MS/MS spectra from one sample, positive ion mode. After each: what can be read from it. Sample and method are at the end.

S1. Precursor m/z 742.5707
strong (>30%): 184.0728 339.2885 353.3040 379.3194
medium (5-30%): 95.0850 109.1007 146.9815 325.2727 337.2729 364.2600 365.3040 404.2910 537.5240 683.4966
Ion formula probably C42H81NO7P+. Retention time: 3585 s.
Peak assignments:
95.0850 = C7H11+
109.1007 = C8H13+
184.0728 = C5H15NO4P+
325.2727 = C20H37O3+
337.2729 = C21H37O3+
339.2885 = C21H39O3+
353.3040 = C22H41O3+
364.2600 = C18H39NO4P+
365.3040 = C23H41O3+
379.3194 = C24H43O3+
404.2910 = C21H43NO4P+
537.5240 = C35H69O3+
683.4966 = C39H72O7P+

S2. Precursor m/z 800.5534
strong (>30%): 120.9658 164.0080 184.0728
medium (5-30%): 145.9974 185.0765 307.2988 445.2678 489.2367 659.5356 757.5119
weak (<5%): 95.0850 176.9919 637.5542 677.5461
Ion formula probably C45H80NNaO7P+. Retention time: 3518 s.
Peak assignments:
95.0850 = C7H11+
145.9974 = C2H6NNaO3P+
164.0080 = C2H8NNaO4P+
176.9919 = C3H7NaO5P+
307.2988 = C21H39O+
445.2678 = C21H43NaO6P+
489.2367 = C25H39NaO6P+
637.5542 = C43H73O3+
757.5119 = C43H75NaO7P+

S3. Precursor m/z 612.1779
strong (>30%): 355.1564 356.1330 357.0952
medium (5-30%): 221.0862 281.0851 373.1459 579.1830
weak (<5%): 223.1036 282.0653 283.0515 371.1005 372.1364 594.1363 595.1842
Likely siloxane background ion. A better scan would help confirm this. Retention time: 3526 s.

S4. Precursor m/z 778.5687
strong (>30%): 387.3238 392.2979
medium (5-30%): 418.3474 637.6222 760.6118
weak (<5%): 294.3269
Ion formula C45H81NO7P+; adduct and structure open. A better scan would help confirm this. Retention time: 3525 s.

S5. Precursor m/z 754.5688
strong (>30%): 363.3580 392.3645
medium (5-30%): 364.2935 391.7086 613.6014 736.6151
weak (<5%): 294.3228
Ion formula C43H81NO7P+; adduct and structure open. A better scan would help confirm this. Retention time: 3577 s.

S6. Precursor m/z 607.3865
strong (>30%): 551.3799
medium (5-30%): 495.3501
Ion formula probably C38H56O4P+. A better scan would help confirm this. Much of the strong signal is not assigned to this ion. Retention time: 3549 s.

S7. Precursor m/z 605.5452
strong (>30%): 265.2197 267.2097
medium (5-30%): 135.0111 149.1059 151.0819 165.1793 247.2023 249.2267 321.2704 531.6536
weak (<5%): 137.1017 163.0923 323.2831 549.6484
Ion formula C39H73O4+; adduct and structure open. A better scan would help confirm this. Retention time: 3544 s.

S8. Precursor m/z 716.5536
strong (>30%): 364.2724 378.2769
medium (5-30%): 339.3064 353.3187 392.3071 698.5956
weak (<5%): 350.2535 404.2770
Ion C40H79NO7P+, likely [M+H]+ of C40H78NO7P; structure open. Likely class: Glycerophospholipids. A better scan would help confirm this. Retention time: 3549 s.
Peak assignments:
353.3187 = C26H41+

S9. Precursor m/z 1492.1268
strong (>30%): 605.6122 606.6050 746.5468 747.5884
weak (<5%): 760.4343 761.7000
Ion formula probably C82H161N2O16P2+. Another ion of the same compound would help confirm this. Much of the strong signal is not assigned to this ion. Retention time: 3530 s.

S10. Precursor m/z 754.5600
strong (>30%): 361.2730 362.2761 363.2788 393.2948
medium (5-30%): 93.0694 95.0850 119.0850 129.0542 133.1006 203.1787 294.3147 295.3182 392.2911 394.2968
Fragments with one fitting formula: 133.1006 C10H13+, 129.0542 C6H9O3+, 119.0850 C9H11+, 95.0850 C7H11+, 93.0694 C7H9+. Retention time: 3512 s.

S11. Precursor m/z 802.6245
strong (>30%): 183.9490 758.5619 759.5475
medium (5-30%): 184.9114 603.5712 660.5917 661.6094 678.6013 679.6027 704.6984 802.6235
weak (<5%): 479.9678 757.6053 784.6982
Ion formula probably C45H89NO8P+. A better scan would help confirm this. Much of the strong signal is not assigned to this ion. Retention time: 3583 s.

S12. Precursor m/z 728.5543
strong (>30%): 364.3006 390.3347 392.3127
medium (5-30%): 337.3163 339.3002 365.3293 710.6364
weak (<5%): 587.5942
Ion formula probably C41H79NO7P+. A better scan would help confirm this. Retention time: 3540 s.

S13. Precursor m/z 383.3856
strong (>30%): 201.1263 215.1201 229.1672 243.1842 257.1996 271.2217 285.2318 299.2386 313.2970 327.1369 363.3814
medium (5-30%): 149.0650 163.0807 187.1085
Ion formula probably C25H51O2+. A better scan would help confirm this. Much of the strong signal is not assigned to this ion. Retention time: 3594 s.

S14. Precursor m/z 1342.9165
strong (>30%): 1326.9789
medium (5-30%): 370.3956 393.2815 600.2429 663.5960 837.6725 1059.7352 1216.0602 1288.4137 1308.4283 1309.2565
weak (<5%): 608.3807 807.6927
Ion formula probably C84H130NO8P2+. Another ion of the same compound would help confirm this. Much of the strong signal is not assigned to this ion. Retention time: 3533 s.

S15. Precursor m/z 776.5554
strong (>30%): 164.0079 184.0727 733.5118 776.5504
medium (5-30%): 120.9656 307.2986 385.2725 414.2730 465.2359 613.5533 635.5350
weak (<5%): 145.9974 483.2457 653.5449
Ion formula probably C45H79NO7P+. A better scan would help confirm this. Retention time: 3570 s.
Peak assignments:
184.0727 = C5H15NO4P+
307.2986 = C21H39O+
385.2725 = C25H37O3+
613.5533 = C41H73O3+
733.5118 = C43H74O7P+
776.5504 = C45H79NO7P+ precursor

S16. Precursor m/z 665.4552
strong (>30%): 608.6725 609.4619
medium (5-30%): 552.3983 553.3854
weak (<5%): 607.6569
Ion formula probably C42H64O4P+. The selected precursor is its M+2 isotope peak. Retention time: 3534 s.

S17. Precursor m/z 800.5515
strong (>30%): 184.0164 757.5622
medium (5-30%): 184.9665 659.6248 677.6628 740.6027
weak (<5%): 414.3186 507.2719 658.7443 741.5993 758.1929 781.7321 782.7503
Ion formula probably C45H80NNaO7P+. Another ion of the same compound would help confirm this. Much of the strong signal is not assigned to this ion. Retention time: 3579 s.

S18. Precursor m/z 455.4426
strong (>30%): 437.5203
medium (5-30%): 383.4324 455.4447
Ion formula probably C29H59O3+. A better scan would help confirm this. Much of the strong signal is not assigned to this ion. Retention time: 3595 s.

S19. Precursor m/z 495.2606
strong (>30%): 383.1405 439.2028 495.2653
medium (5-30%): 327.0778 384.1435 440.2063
[M+H]+ of C30H39O4P; best candidate, uncertain: tris(4-tert-butylphenyl) phosphate, CC(C)(C)c1ccc(OP(=O)(Oc2ccc(C(C)(C)C)cc2)Oc2ccc(C(C)(C)C)cc2)cc1. Likely class: Organic phosphoric acids and derivatives. Retention time: 3541 s.
Peak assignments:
327.0778 = C18H16O4P+
383.1405 = C22H24O4P+
439.2028 = C26H32O4P+
495.2653 = C30H40O4P+ precursor
Candidates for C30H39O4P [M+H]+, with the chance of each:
tris(4-tert-butylphenyl) phosphate, CC(C)(C)c1ccc(OP(=O)(Oc2ccc(C(C)(C)C)cc2)Oc2ccc(C(C)(C)C)cc2)cc1, p=0.54
Tris(tert-butylphenyl) phosphate, CC(C)(C)c1ccccc1OP(=O)(Oc1ccccc1C(C)(C)C)Oc1ccccc1C(C)(C)C, p=0.09
tris[4-(2-methylpropyl)phenyl] phosphate, CC(C)Cc1ccc(OP(=O)(Oc2ccc(CC(C)C)cc2)Oc2ccc(CC(C)C)cc2)cc1, p=0.06
other, p=0.31

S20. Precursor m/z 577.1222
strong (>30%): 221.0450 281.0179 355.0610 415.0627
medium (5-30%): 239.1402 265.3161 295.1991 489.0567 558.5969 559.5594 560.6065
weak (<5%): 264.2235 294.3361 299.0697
Likely siloxane background ion. A better scan would help confirm this. Retention time: 3529 s.

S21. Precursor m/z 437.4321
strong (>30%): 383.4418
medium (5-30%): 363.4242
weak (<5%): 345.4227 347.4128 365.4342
Ion formula probably C29H57O2+. Another ion of the same compound would help confirm this. Much of the strong signal is not assigned to this ion. Retention time: 3593 s.

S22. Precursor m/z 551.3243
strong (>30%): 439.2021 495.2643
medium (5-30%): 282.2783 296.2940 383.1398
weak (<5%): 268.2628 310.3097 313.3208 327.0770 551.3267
[M+H]+ of C34H47O4P; best candidate, uncertain: bis(2,4-ditert-butylphenyl) phenyl phosphate, CC(C)(C)c1ccc(OP(=O)(Oc2ccccc2)Oc2ccc(C(C)(C)C)cc2C(C)(C)C)c(C(C)(C)C)c1. Likely class: Organic phosphoric acids and derivatives. Retention time: 3536 s.
Peak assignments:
383.1398 = C22H24O4P+
439.2021 = C26H32O4P+
495.2643 = C30H40O4P+
551.3267 = C34H48O4P+ precursor
Candidates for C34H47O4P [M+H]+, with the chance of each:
bis(2,4-ditert-butylphenyl) phenyl phosphate, CC(C)(C)c1ccc(OP(=O)(Oc2ccccc2)Oc2ccc(C(C)(C)C)cc2C(C)(C)C)c(C(C)(C)C)c1, p=0.54
other, p=0.46

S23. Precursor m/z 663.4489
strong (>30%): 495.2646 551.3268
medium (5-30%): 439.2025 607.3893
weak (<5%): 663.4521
[M+H]+ of C42H63O4P; probably Tris(2,4-di-tert-butylphenyl)phosphate, CC(C)(C)c1ccc(OP(=O)(Oc2ccc(C(C)(C)C)cc2C(C)(C)C)Oc2ccc(C(C)(C)C)cc2C(C)(C)C)c(C(C)(C)C)c1 or a near isomer. Retention time: 3527 s.
Peak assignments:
439.2025 = C26H32O4P+
495.2646 = C30H40O4P+
551.3268 = C34H48O4P+
607.3893 = C38H56O4P+
663.4521 = C42H64O4P+ precursor
Candidates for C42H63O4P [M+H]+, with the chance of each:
Tris(2,4-di-tert-butylphenyl)phosphate, CC(C)(C)c1ccc(OP(=O)(Oc2ccc(C(C)(C)C)cc2C(C)(C)C)Oc2ccc(C(C)(C)C)cc2C(C)(C)C)c(C(C)(C)C)c1, p=0.40
tris(3,5-ditert-butylphenyl) phosphate, CC(C)(C)c1cc(OP(=O)(Oc2cc(C(C)(C)C)cc(C(C)(C)C)c2)Oc2cc(C(C)(C)C)cc(C(C)(C)C)c2)cc(C(C)(C)C)c1, p=0.04
other, p=0.56

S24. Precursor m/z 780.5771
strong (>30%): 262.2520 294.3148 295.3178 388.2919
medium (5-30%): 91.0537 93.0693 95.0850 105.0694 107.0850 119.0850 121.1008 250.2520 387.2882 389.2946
Ion formula probably C45H81NO7P+. The selected precursor is its M+2 isotope peak. Retention time: 3510 s.

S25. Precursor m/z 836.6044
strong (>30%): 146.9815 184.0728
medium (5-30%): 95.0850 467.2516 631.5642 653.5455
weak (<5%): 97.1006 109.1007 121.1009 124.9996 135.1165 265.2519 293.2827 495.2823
Ion C46H88NNaO8P+, likely [M+Na]+ of C46H88NO8P; structure open. A better scan would help confirm this. Retention time: 3551 s.
Peak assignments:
95.0850 = C7H11+
109.1007 = C8H13+
146.9815 = C2H5NaO4P+
467.2516 = C23H41NaO6P+

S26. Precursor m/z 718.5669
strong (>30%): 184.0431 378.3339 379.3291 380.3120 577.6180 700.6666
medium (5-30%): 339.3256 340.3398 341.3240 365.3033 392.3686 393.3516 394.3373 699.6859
Ion formula probably C40H81NO7P+. A better scan would help confirm this. Retention time: 3559 s.

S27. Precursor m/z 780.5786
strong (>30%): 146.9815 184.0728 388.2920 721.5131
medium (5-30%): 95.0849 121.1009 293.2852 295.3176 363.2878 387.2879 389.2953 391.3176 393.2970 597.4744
Fragments with one fitting formula: 121.1009 C9H13+, 95.0849 C7H11+. Retention time: 3573 s.

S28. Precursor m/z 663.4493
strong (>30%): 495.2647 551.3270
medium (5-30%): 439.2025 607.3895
[M+H]+ of C42H63O4P; probably Tris(2,4-di-tert-butylphenyl)phosphate, CC(C)(C)c1ccc(OP(=O)(Oc2ccc(C(C)(C)C)cc2C(C)(C)C)Oc2ccc(C(C)(C)C)cc2C(C)(C)C)c(C(C)(C)C)c1 or a near isomer. Retention time: 3589 s.
Peak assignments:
439.2025 = C26H32O4P+
495.2647 = C30H40O4P+
551.3270 = C34H48O4P+
607.3895 = C38H56O4P+
Candidates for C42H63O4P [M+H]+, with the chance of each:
Tris(2,4-di-tert-butylphenyl)phosphate, CC(C)(C)c1ccc(OP(=O)(Oc2ccc(C(C)(C)C)cc2C(C)(C)C)Oc2ccc(C(C)(C)C)cc2C(C)(C)C)c(C(C)(C)C)c1, p=0.40
tris(3,5-ditert-butylphenyl) phosphate, CC(C)(C)c1cc(OP(=O)(Oc2cc(C(C)(C)C)cc(C(C)(C)C)c2)Oc2cc(C(C)(C)C)cc(C(C)(C)C)c2)cc(C(C)(C)C)c1, p=0.04
other, p=0.56

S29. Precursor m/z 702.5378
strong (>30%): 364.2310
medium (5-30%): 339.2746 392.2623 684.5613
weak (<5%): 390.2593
Ion formula probably C39H77NO7P+. A better scan would help confirm this. Retention time: 3521 s.

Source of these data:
Species: Homo sapiens
Instrument: LTQ Orbitrap Velos
Method: lipidomics, positive mode
Treatment: MERS-CoV expressing RFP infection
Time: 3 hours
Material: Calu-3 2B4 cells
Title: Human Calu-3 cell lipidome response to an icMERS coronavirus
